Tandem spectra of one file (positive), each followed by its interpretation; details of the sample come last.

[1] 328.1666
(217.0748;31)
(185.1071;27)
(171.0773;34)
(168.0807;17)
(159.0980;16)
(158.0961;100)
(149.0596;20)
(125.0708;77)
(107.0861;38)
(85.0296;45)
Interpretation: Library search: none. No formula scored well. Fragments with one fitting formula: 158.0961 C11H12N+, 107.0861 C8H11+. RT 3.1 min.

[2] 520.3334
(503.3085;21)
(344.1483;9)
(337.1071;11)
(303.1108;25)
(299.1090;11)
(261.0946;10)
(203.0696;100) [C12H11O3+]
(177.1115;30) [C8H17O4+]
(133.0867;65) [C6H13O3+]
(89.0606;49)
Interpretation: Likely undecaethylene glycol, OCCOCCOCCOCCOCCOCCOCCOCCOCCOCCOCCO (C22H46O12, [M+NH4]+). RT 3.2 min.
Possible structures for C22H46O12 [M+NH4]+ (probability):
  undecaethylene glycol, OCCOCCOCCOCCOCCOCCOCCOCCOCCOCCOCCO (0.76)
  none of these (0.24)

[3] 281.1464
(281.1465;33) [C12H22N2NaO4+ precursor]
(225.1138;7)
(211.0360;7)
(169.0576;9) [C5H10N2NaO3+ loss of C7H12O]
(152.0320;7) [C5H7NNaO3+ loss of C7H15NO]
(151.0496;11) [C7H7N2O2+ loss of C5H15NaO2]
(144.1020;17) [C7H14NO2+ loss of C5H8NNaO2]
(102.0913;7) [C5H12NO+ loss of C7H10NNaO3]
(95.0860;21) [C7H11+ loss of C5H11N2NaO4]
(85.0293;100) [C4H5O2+ loss of C8H17N2NaO2]
Interpretation: Tentatively 4-methylhexanoylglutamine, CCC(C)CCC(=O)NC(CCC(N)=O)C(=O)O or a related isomer (C12H22N2O4, [M+Na]+). Another ion of the same compound would help confirm this. RT 3.2 min.

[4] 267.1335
(197.1282;13) [C10H17N2O2+ loss of C3H2O2]
(191.0705;14) [C11H11O3+ loss of C2H8N2O]
(163.0020;13)
(162.0909;24) [C10H12NO+ loss of C3H7NO3]
(161.1073;27) [C10H13N2+ loss of C3H6O4]
(144.9922;17)
(134.0961;100) [C9H12N+ loss of C4H7NO4]
(131.0489;9) [C9H7O+ loss of C4H12N2O3]
(116.9976;7)
(84.9604;9)
Interpretation: Ion C13H19N2O4+, likely [M+H]+ of C13H18N2O4; structure open. A better scan would help confirm this. RT 3.3 min.
Possible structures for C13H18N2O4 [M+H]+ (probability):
  CC(=O)NC(CCCCn1cccc1C=O)C(=O)O (in silico) (0.16)
  none of these (0.84)

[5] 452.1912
(450.1900;5)
(449.1766;11)
(277.1622;22)
(276.1583;100) [C16H22NO3+ loss of C6H8O6]
(275.1473;4)
(274.1431;19) [C16H20NO3+ loss of C6H10O6]
(223.1675;5) [C14H23O2+]
(203.0690;12) [C12H11O3+]
(141.0165;5)
(123.0434;8) [C7H7O2+]
Interpretation: Ion C22H30NO9+, likely [M+H]+ of C22H29NO9; structure open. RT 3.7 min.

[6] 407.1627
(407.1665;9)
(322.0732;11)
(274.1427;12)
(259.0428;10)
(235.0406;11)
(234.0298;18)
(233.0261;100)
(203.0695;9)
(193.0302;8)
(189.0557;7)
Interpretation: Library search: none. No formula scored well. RT 3.7 min.

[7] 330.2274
(330.2276;40) [C17H32NO5+ precursor]
(271.1545;5) [C14H23O5+ loss of C3H9N]
(149.0601;12) [C9H9O2+ loss of C8H23NO3]
(145.0493;3)
(144.1015;12) [C7H14NO2+ loss of C10H18O3]
(127.1114;30) [C8H15O+]
(110.1038;8)
(109.1012;100) [C8H13+]
(85.0286;6) [C4H5O2+]
(67.0557;8)
Interpretation: Ion C17H32NO5+, likely [M+H]+ of C17H31NO5; structure open. RT 3.9 min.

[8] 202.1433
(194.9910;6)
(176.9806;9)
(160.1339;6) [C8H18NO2+ loss of C2H2O]
(158.9685;6)
(143.0480;8)
(116.0556;7)
(115.1320;6)
(115.0540;34)
(114.1273;100) [C7H16N+ loss of C3H4O3]
(84.9597;13)
Interpretation: Likely N-Acetylaminooctanoic acid, CCCCCCC(NC(C)=O)C(=O)O (C10H19NO3, [M+H]+). Class: Carboxylic acids and derivatives. RT 4.1 min.
Possible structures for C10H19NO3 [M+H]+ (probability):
  N-Acetylaminooctanoic acid, CCCCCCC(NC(C)=O)C(=O)O (0.73)
  none of these (0.27)

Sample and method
Sample origin: Homo sapiens
Acquired on: impact
Sample metadata: clinical group: type 1 diabetes; material: Urine; method: C18 RP-UHPLC, positive mode, Bruker Maxis Impact
Data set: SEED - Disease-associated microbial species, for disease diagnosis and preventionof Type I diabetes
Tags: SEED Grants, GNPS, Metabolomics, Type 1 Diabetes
